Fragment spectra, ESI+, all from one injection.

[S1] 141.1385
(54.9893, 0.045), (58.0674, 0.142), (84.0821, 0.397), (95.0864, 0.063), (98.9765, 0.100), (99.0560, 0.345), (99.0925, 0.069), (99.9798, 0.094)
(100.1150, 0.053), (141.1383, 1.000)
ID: Ion formula probably C8H17N2+. This ion alone may not settle the call. RT 19.2 min.

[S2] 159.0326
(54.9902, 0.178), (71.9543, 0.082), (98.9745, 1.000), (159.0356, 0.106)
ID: Likely inorganic or metal-containing ion. (p = 0.80). RT 19.3 min.

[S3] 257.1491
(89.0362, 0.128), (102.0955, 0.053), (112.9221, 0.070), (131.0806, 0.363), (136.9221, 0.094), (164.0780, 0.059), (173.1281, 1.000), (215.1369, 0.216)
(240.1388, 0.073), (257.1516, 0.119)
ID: Candidate ion formulas, none certain: C12H21N2O4+, score 0.12. Low-mass fragments fit 131.0806 C5H11N2O2+. RT 17.9 min.

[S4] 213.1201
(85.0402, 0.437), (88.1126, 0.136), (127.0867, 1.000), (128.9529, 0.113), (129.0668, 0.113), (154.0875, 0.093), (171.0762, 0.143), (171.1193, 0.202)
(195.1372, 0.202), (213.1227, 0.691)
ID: Low-mass fragments fit 88.1126 C5H14N+. RT 17.9 min.

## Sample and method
Organism: Homo sapiens
Study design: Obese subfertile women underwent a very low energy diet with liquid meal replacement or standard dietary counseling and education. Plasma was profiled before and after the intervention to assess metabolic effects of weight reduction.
Run details: material: plasma
Title: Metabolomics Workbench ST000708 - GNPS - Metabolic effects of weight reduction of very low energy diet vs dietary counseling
